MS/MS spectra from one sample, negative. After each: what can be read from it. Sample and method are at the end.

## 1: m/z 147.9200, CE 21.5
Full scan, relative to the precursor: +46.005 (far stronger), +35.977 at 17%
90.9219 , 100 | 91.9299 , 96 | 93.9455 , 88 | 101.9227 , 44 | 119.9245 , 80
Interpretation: Reads as inorganic or metal-containing ion. (p = 0.65). Retention 5.8 min.

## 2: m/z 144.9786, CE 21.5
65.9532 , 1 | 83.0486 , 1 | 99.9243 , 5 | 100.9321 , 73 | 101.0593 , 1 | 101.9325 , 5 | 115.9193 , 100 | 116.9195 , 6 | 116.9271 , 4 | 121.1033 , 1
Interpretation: Reads as inorganic or metal-containing ion. (p = 0.80) The spectrum may be mixed. Retention 5.8 min.

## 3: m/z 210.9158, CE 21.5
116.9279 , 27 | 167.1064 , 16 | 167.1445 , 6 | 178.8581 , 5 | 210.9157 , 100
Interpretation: Reads as inorganic or metal-containing ion. (p = 0.80). Retention 5.8 min.

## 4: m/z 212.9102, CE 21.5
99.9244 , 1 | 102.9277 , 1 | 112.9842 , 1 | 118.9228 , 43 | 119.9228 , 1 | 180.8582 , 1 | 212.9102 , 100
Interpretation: Reads as inorganic or metal-containing ion. (p = 0.80). Retention 5.9 min.

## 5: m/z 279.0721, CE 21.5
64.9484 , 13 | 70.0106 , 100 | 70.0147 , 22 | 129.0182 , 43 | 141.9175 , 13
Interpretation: The ion is C10H15O9-. A better scan would help confirm this. Some main peaks are unassigned, so the spectrum may be mixed. Retention 5.9 min.

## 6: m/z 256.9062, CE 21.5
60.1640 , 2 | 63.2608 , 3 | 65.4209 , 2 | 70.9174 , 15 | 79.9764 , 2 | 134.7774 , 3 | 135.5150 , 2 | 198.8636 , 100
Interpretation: Reads as inorganic or metal-containing ion. A better scan would help confirm this. (p = 0.78). Retention 5.9 min.

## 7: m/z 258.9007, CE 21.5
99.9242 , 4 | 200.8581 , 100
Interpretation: Reads as inorganic or metal-containing ion. A better scan would help confirm this. (p = 0.78). Retention 5.9 min.

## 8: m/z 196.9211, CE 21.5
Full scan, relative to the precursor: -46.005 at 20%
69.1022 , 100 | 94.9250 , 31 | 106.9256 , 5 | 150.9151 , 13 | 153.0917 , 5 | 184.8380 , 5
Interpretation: Reads as inorganic or metal-containing ion. A better scan would help confirm this. (p = 0.78). Retention 5.9 min.

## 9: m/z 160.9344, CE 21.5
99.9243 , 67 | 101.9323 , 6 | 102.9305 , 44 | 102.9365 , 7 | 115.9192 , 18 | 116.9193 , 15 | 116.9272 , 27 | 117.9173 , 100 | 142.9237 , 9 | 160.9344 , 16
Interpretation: Reads as inorganic or metal-containing ion. (p = 0.80) The spectrum may be mixed. Retention 5.9 min.

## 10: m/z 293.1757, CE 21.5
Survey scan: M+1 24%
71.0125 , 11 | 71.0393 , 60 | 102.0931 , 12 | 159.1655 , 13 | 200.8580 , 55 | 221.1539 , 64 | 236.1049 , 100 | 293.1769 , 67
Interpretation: C17H25O4-; most likely C17H26O4 as [M-H]-. No structure assigned. A better scan would help confirm this. (p = 0.92). Retention 6.0 min.
Peaks:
293.1769 = C17H25O4- precursor
236.1049 = C13H16O4-•
221.1539 = C14H21O2- (C3H4O2 lost)
Possible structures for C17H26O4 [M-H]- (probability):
CC(C)(C)C1=CC(O)(CCC(=O)O)C=C(C(C)(C)C)C1=O: 0.33
CCOC(=O)C1=CC(O)(C(C)(C)C)C(=O)C(C(C)(C)C)=C1: 0.04
(3,5-ditert-butyl-4-hydroxyphenyl) 3-hydroxypropanoate, CC(C)(C)c1cc(OC(=O)CCO)cc(C(C)(C)C)c1O: 0.04
not listed: 0.59

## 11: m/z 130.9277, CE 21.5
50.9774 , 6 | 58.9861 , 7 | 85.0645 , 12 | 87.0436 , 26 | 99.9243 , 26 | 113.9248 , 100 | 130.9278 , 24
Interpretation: Reads as inorganic or metal-containing ion. (p = 0.80). Retention 6.0 min.

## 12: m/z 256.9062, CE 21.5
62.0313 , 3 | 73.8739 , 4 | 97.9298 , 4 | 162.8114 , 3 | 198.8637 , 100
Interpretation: Reads as inorganic or metal-containing ion. (p = 0.65). Retention 6.0 min.

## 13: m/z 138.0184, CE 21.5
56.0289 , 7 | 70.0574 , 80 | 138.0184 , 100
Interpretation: Reads as inorganic or metal-containing ion. A better scan would help confirm this. (p = 0.78). Retention 6.0 min.

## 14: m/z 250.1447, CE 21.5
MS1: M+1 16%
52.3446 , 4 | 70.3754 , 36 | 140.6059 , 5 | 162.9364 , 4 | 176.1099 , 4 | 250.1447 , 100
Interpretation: Reads as inorganic or metal-containing ion. A better scan would help confirm this. (p = 0.78). Retention 6.0 min.

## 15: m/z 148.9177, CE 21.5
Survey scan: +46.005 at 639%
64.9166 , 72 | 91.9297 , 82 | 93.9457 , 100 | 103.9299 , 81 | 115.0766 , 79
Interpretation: Reads as inorganic or metal-containing ion. (p = 0.65). Retention 6.0 min.

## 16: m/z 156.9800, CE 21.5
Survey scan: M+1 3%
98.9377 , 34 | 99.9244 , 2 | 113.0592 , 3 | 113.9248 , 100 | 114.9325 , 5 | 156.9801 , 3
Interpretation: Reads as inorganic or metal-containing ion. (p = 0.80). Retention 6.0 min.

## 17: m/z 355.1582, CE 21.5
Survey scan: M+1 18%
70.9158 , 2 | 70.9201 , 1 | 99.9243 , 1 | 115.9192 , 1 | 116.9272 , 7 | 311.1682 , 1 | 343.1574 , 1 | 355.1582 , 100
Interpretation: Reads as iron adduct ion (FeC17H31O4-). (p = 0.54). Retention 6.1 min.

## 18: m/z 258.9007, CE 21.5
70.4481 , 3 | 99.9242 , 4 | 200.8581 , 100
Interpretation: Reads as inorganic or metal-containing ion. A better scan would help confirm this. (p = 0.78). Retention 6.1 min.

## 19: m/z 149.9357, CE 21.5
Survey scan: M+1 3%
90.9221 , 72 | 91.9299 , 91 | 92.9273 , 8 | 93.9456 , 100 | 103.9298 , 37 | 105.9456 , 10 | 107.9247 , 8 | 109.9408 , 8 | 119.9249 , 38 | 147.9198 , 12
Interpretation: Reads as inorganic or metal-containing ion. (p = 0.80). Retention 6.1 min.

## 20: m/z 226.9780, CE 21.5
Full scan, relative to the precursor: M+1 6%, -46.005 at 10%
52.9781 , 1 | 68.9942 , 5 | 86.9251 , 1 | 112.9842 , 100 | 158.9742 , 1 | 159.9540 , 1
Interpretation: Reads as inorganic or metal-containing ion. A better scan would help confirm this. (p = 0.78). Retention 6.1 min.

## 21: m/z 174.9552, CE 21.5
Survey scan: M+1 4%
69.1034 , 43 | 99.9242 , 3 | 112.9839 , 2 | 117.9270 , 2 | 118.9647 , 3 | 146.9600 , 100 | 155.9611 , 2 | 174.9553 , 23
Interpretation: Reads as inorganic or metal-containing ion. A better scan would help confirm this. (p = 0.78). Retention 6.1 min.

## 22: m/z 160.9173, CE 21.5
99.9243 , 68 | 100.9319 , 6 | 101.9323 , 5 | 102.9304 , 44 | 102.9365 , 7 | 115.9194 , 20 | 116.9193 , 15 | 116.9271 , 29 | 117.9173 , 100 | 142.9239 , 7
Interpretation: Reads as inorganic or metal-containing ion. (p = 0.80) The spectrum may be mixed. Retention 6.1 min.

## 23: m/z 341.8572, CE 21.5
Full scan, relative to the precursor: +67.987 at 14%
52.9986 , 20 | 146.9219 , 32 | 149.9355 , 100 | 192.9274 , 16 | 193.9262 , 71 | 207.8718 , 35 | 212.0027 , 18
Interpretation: Reads as inorganic or metal-containing ion. (p = 0.80). Retention 6.1 min.

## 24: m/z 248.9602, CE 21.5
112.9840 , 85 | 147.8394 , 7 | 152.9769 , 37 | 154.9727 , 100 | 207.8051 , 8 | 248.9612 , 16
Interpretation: Reads as inorganic or metal-containing ion. (p = 0.80). Retention 6.1 min.

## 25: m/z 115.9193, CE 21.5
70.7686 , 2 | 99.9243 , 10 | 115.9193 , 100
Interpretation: Reads as inorganic or metal-containing ion. A better scan would help confirm this. (p = 0.78). Retention 6.1 min.

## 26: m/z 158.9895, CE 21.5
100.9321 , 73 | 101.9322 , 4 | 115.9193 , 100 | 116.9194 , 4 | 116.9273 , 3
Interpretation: Reads as inorganic or metal-containing ion. (p = 0.80) The spectrum may be mixed. Retention 6.1 min.

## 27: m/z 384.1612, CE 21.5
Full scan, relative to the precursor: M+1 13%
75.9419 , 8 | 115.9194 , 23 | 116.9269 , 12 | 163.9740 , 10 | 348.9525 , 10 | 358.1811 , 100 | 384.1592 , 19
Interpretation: Reads as iron adduct ion (FeC18H32O5-). (p = 0.64). Retention 6.2 min.

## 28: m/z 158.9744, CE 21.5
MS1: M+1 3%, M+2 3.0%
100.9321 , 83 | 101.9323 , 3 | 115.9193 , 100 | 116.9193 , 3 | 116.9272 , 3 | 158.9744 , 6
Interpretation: Reads as inorganic or metal-containing ion. (p = 0.80). Retention 6.2 min.

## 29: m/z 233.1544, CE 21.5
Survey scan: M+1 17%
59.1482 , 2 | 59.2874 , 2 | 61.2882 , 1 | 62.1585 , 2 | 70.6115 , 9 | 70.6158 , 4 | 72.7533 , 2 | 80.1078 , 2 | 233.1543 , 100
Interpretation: Tentative composition C15H21O2-. This ion alone may not settle the call. Retention 6.2 min.

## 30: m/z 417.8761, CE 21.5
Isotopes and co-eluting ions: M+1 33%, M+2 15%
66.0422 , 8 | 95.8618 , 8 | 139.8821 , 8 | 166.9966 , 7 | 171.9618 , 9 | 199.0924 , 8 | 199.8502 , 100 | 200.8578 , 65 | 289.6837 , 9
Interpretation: Reads as inorganic or metal-containing ion. A better scan would help confirm this. (p = 0.78). Retention 6.2 min.

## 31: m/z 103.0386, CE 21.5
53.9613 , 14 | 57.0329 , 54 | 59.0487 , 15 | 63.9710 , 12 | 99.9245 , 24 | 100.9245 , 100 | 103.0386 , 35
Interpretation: Neutral losses: CH2O2 to 57.0329. The spectrum may be mixed. Retention 6.2 min.

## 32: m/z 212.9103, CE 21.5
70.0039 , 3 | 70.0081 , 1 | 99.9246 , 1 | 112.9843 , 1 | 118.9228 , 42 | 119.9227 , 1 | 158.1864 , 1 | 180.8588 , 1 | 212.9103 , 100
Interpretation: Reads as inorganic or metal-containing ion. (p = 0.80). Retention 6.2 min.

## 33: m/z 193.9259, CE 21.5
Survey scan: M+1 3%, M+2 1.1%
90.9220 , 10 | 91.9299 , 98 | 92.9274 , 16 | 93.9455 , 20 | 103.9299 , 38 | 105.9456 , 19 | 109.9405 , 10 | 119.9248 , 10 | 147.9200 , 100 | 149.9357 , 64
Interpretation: Reads as inorganic or metal-containing ion. (p = 0.80). Retention 6.2 min.

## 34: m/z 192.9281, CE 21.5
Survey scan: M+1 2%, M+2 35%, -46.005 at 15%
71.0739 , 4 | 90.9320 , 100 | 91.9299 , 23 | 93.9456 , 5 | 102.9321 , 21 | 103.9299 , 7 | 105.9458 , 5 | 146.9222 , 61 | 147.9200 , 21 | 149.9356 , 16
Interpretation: Reads as inorganic or metal-containing ion. (p = 0.80). Retention 6.2 min.

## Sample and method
Sample origin: Solanum lycopersicum
Acquired on: Thermo Q Exactive Plus Orbitrap
Material: roots
Strain: Moneymaker
Extract: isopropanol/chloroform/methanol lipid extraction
Treatment: hypoxia (48 h waterlogging)
Method: C30 reversed phase, negative mode
Run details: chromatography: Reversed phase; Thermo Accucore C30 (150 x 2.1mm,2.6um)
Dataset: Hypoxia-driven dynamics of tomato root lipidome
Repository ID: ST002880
